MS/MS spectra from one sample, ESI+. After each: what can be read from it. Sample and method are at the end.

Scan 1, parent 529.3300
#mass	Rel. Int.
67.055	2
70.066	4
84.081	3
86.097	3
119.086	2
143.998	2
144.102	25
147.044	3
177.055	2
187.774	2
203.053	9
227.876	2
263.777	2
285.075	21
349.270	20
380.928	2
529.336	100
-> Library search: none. No formula scored well. Fragments with one fitting formula: 144.102 C7H14NO2+, 119.086 C9H11+, 86.097 C5H12N+, 84.081 C5H10N+, 70.066 C4H8N+. It comes off at 242 s.

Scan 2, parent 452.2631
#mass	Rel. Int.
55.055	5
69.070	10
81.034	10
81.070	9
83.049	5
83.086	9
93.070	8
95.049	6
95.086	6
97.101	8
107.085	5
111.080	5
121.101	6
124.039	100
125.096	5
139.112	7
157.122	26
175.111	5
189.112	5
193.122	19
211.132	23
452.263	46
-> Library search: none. Candidate ion formulas, none certain: C24H38NO7+ (100% of fragment height). Assuming C24H38NO7+: assigned ions: 211.132 C12H19O3+, 193.122 C12H17O2+, 189.112 C9H17O4+, 175.111 C12H15O+, 157.122 C9H17O2+, 139.112 C9H15O+, 125.096 C8H13O+, 121.101 C9H13+, 111.080 C7H11O+, 107.085 C8H11+, 97.101 C7H13+, 95.086 C7H11+, 95.049 C6H7O+, 93.070 C7H9+, 83.086 C6H11+, 83.049 C5H7O+, 81.070 C6H9+, 81.034 C5H5O+, 69.070 C5H9+, 55.055 C4H7+. It comes off at 243 s.

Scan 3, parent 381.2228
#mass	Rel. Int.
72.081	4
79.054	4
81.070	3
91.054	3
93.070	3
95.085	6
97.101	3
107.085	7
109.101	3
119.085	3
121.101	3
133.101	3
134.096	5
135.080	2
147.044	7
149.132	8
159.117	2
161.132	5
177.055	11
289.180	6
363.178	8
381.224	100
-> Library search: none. No formula scored well. Fragments with one fitting formula: 161.132 C12H17+, 159.117 C12H15+, 149.132 C11H17+, 134.096 C9H12N+, 133.101 C10H13+, 121.101 C9H13+, 119.085 C9H11+, 109.101 C8H13+, 107.085 C8H11+, 97.101 C7H13+, 95.085 C7H11+, 93.070 C7H9+, 91.054 C7H7+, 81.070 C6H9+, 79.054 C6H7+, 72.081 C4H10N+. It comes off at 243 s.

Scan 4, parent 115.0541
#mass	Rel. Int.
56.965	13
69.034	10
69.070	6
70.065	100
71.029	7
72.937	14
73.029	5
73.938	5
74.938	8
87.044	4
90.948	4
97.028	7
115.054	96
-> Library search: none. No formula scored well. It comes off at 243 s.

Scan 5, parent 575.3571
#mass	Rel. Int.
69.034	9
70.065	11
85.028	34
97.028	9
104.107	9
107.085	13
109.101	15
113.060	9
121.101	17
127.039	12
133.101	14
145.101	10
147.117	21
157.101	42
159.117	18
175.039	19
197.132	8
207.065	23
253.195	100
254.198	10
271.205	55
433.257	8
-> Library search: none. No formula scored well. Fragments with one fitting formula: 159.117 C12H15+, 157.101 C12H13+, 147.117 C11H15+, 145.101 C11H13+, 133.101 C10H13+, 127.039 C6H7O3+, 121.101 C9H13+, 113.060 C6H9O2+, 109.101 C8H13+, 107.085 C8H11+, 104.107 C5H14NO+, 97.028 C5H5O2+, 85.028 C4H5O2+, 70.065 C4H8N+, 69.034 C4H5O+. It comes off at 244 s.

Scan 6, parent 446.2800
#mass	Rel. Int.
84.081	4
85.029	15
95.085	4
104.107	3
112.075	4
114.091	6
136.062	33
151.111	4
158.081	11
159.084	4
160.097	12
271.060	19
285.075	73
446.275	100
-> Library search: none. No formula scored well. Fragments with one fitting formula: 160.097 C7H14NO3+, 158.081 C7H12NO3+, 136.062 C5H6N5+, 114.091 C6H12NO+, 95.085 C7H11+, 85.029 C4H5O2+, 84.081 C5H10N+. It comes off at 244 s.

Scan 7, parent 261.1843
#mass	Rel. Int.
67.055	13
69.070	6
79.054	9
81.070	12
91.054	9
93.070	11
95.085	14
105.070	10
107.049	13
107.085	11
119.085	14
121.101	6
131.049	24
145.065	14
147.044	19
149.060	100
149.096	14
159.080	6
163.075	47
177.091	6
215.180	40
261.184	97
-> Best ion formula, uncertain: C17H25O2+. Confidence 0.85. It comes off at 244 s.
Peak assignments: 261.184 C17H25O2+ (precursor) | 215.180 C16H23+ (CH2O2 lost) | 177.091 C11H13O2+ (C6H12 lost) | 163.075 C10H11O2+ (C7H14 lost) | 159.080 C11H11O+ | 149.096 C10H13O+ | 149.060 C9H9O2+ | 147.044 C9H7O2+ | 145.065 C10H9O+ | 131.049 C9H7O+ | 121.101 C9H13+ | 119.085 C9H11+ | 107.085 C8H11+ | 107.049 C7H7O+ | 105.070 C8H9+ | 95.085 C7H11+ | 93.070 C7H9+ | 91.054 C7H7+ | 81.070 C6H9+ | 79.054 C6H7+ | 69.070 C5H9+ | 67.055 C5H7+

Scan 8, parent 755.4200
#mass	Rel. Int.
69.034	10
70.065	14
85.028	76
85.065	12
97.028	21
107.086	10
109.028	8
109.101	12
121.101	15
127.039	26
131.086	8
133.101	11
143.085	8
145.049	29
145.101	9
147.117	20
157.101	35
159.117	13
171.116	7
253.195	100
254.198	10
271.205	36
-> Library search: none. No formula scored well. Fragments with one fitting formula: 171.116 C13H15+, 159.117 C12H15+, 157.101 C12H13+, 147.117 C11H15+, 145.101 C11H13+, 143.085 C11H11+, 133.101 C10H13+, 131.086 C10H11+, 127.039 C6H7O3+, 121.101 C9H13+, 109.101 C8H13+, 109.028 C6H5O2+, 107.086 C8H11+, 97.028 C5H5O2+, 85.065 C5H9O+, 85.028 C4H5O2+, 70.065 C4H8N+, 69.034 C4H5O+. It comes off at 245 s.

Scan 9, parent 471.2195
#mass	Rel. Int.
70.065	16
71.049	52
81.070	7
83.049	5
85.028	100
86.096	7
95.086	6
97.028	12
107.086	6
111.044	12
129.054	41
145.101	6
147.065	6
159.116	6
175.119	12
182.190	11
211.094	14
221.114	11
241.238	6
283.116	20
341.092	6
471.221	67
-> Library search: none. No formula scored well. Fragments with one fitting formula: 159.116 C12H15+, 145.101 C11H13+, 129.054 C6H9O3+, 107.086 C8H11+, 97.028 C5H5O2+, 95.086 C7H11+, 86.096 C5H12N+, 85.028 C4H5O2+, 83.049 C5H7O+, 81.070 C6H9+, 71.049 C4H7O+, 70.065 C4H8N+. It comes off at 245 s.

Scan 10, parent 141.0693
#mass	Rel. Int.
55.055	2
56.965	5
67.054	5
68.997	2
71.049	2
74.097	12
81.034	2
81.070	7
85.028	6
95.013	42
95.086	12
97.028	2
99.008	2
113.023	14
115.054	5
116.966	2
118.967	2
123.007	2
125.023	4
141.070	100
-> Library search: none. No formula scored well. Fragments with one fitting formula: 115.054 C9H7+, 67.054 C5H7+. It comes off at 246 s.

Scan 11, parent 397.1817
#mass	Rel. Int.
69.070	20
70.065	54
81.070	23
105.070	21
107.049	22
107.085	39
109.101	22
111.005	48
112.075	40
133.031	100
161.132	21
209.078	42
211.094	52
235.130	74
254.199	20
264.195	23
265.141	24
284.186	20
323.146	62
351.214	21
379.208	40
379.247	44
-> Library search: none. No formula scored well. Neutral losses: C5H8O4 to 265.141, C6H10O5 to 235.130. Fragments with one fitting formula: 161.132 C12H17+, 112.075 C6H10NO+, 109.101 C8H13+, 107.085 C8H11+, 107.049 C7H7O+, 105.070 C8H9+, 81.070 C6H9+, 70.065 C4H8N+, 69.070 C5H9+. It comes off at 248 s.

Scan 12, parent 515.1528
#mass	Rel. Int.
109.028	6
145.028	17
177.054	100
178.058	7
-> Best ion formula, uncertain: C26H27O11+. Likely class: Cinnamic acids and derivatives. Confidence 0.90. It comes off at 248 s.
Peak assignments: 177.054 C10H9O3+ | 145.028 C9H5O2+ | 109.028 C6H5O2+

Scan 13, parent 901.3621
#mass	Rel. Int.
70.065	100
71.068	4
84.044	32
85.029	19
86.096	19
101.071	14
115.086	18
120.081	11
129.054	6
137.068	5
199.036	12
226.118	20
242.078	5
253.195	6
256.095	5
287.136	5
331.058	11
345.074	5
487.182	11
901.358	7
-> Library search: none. No formula scored well. Fragments with one fitting formula: 120.081 C8H10N+, 115.086 C5H11N2O+, 101.071 C4H9N2O+, 86.096 C5H12N+, 85.029 C4H5O2+, 84.044 C4H6NO+, 70.065 C4H8N+. It comes off at 248 s.

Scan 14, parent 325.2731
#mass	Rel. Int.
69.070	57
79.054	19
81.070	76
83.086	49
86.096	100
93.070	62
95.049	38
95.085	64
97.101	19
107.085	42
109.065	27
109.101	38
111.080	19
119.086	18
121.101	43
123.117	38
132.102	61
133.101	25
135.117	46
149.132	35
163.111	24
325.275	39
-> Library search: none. No formula scored well. Fragments with one fitting formula: 149.132 C11H17+, 135.117 C10H15+, 123.117 C9H15+, 121.101 C9H13+, 119.086 C9H11+, 111.080 C7H11O+, 109.101 C8H13+, 109.065 C7H9O+, 107.085 C8H11+, 97.101 C7H13+, 95.085 C7H11+, 95.049 C6H7O+, 93.070 C7H9+, 86.096 C5H12N+, 83.086 C6H11+, 81.070 C6H9+, 79.054 C6H7+, 69.070 C5H9+. It comes off at 249 s.

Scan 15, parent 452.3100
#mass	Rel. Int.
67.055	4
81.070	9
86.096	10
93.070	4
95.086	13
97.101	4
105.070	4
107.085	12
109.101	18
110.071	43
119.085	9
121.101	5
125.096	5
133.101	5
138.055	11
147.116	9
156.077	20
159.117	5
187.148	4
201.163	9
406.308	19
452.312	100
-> C24H42N3O5+; most likely C24H41N3O5 as [M+H]+. No structure assigned. A better scan would help confirm this. Confidence 0.73. It comes off at 249 s.
Peak assignments: 452.312 C24H42N3O5+ (precursor) | 201.163 C15H21+ | 187.148 C14H19+ | 159.117 C12H15+ | 156.077 C6H10N3O2+ | 147.116 C11H15+ | 138.055 C7H8NO2+ | 133.101 C10H13+ | 125.096 C8H13O+ | 121.101 C9H13+ | 119.085 C9H11+ | 110.071 C5H8N3+ | 109.101 C8H13+ | 107.085 C8H11+ | 105.070 C8H9+ | 97.101 C7H13+ | 95.086 C7H11+ | 93.070 C7H9+ | 86.096 C5H12N+ | 81.070 C6H9+ | 67.055 C5H7+
Possible structures for C24H41N3O5 [M+H]+ (probability): O=C(O)CCCCCCCCCCCCCCCCC(=O)NC(Cc1cnc[nH]1)C(=O)O (in silico), p=0.06 | O=C(CCCCCCCC1OC1CCCCCCCCO)NC(Cc1cnc[nH]1)C(=O)O (in silico), p=0.04 | something else, p=0.90

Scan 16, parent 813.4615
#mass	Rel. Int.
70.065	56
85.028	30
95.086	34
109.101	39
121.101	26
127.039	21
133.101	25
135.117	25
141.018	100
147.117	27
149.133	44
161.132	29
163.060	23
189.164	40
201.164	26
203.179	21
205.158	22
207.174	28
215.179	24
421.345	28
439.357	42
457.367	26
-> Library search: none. No formula scored well. Fragments with one fitting formula: 161.132 C12H17+, 149.133 C11H17+, 147.117 C11H15+, 135.117 C10H15+, 133.101 C10H13+, 127.039 C6H7O3+, 121.101 C9H13+, 109.101 C8H13+, 95.086 C7H11+, 85.028 C4H5O2+, 70.065 C4H8N+. It comes off at 251 s.

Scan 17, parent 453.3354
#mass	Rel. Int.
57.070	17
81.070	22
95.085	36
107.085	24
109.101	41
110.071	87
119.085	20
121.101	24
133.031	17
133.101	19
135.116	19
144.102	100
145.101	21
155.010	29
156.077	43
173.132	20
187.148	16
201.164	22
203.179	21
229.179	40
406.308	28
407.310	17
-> Composition C30H45O3+; not identified further. Confidence 0.99. It comes off at 253 s.
Peak assignments: 229.179 C13H25O3+ | 203.179 C15H23+ | 201.164 C15H21+ | 187.148 C14H19+ | 173.132 C13H17+ | 145.101 C11H13+ | 135.116 C10H15+ | 133.101 C10H13+ | 121.101 C9H13+ | 119.085 C9H11+ | 109.101 C8H13+ | 107.085 C8H11+ | 95.085 C7H11+ | 81.070 C6H9+ | 57.070 C4H9+

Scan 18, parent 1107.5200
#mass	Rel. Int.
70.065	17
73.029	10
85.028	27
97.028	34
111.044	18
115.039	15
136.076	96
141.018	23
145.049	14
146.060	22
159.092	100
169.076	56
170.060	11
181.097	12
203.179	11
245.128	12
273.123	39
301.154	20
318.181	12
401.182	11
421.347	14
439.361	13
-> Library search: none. No formula scored well. Fragments with one fitting formula: 159.092 C10H11N2+, 136.076 C8H10NO+, 115.039 C5H7O3+, 111.044 C6H7O2+, 97.028 C5H5O2+, 85.028 C4H5O2+, 73.029 C3H5O2+, 70.065 C4H8N+. It comes off at 254 s.

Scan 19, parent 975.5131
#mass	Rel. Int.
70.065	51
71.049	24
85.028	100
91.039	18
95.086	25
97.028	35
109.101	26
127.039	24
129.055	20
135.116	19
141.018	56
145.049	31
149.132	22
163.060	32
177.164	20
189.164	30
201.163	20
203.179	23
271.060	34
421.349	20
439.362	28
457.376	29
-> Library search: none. No formula scored well. Fragments with one fitting formula: 163.060 C6H11O5+, 149.132 C11H17+, 135.116 C10H15+, 129.055 C6H9O3+, 127.039 C6H7O3+, 109.101 C8H13+, 97.028 C5H5O2+, 95.086 C7H11+, 91.039 C3H7O3+, 85.028 C4H5O2+, 71.049 C4H7O+, 70.065 C4H8N+. It comes off at 254 s.

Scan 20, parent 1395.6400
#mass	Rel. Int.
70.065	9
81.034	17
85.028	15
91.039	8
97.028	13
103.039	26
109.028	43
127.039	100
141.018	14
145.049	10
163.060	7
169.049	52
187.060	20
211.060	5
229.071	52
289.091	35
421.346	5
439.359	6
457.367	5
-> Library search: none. No formula scored well. Fragments with one fitting formula: 141.018 C6H5O4+, 127.039 C6H7O3+, 109.028 C6H5O2+, 103.039 C4H7O3+, 97.028 C5H5O2+, 91.039 C3H7O3+, 85.028 C4H5O2+, 81.034 C5H5O+, 70.065 C4H8N+. It comes off at 255 s.

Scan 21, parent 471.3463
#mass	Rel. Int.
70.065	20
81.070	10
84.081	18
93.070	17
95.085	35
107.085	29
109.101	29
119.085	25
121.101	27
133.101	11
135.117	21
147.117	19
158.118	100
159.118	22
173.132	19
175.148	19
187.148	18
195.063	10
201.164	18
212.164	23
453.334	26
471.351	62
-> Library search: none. No formula scored well. Fragments with one fitting formula: 173.132 C13H17+, 158.118 C8H16NO2+, 147.117 C11H15+, 135.117 C10H15+, 133.101 C10H13+, 121.101 C9H13+, 119.085 C9H11+, 109.101 C8H13+, 107.085 C8H11+, 95.085 C7H11+, 93.070 C7H9+, 84.081 C5H10N+, 81.070 C6H9+, 70.065 C4H8N+. It comes off at 255 s.

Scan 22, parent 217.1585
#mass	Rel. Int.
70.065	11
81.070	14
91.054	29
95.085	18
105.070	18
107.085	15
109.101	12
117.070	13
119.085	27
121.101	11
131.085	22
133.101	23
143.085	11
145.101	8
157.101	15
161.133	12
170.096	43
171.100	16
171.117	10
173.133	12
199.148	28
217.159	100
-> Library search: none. No formula scored well. Neutral losses: H2O to 199.148, C2H6O to 171.117. Fragments with one fitting formula: 173.133 C13H17+, 171.117 C13H15+, 161.133 C12H17+, 157.101 C12H13+, 145.101 C11H13+, 143.085 C11H11+, 133.101 C10H13+, 131.085 C10H11+, 121.101 C9H13+, 119.085 C9H11+, 117.070 C9H9+, 109.101 C8H13+, 107.085 C8H11+, 105.070 C8H9+, 95.085 C7H11+, 91.054 C7H7+, 81.070 C6H9+. It comes off at 256 s.

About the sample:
Source given for the study: C57BL/6N
Acquired on: Q Exactive
This injection: method: C18 reverse phase, positive mode, Q Exactive; material: control food; extract: methanol-water (1:1); time: pre sleep deprivation; latitude and longitude as deposited: 42.06 N, 87.67 W
Dataset: ONR Primary - Stool
Tags: sleep, GNPS, ONR, Stool, Metabolomics
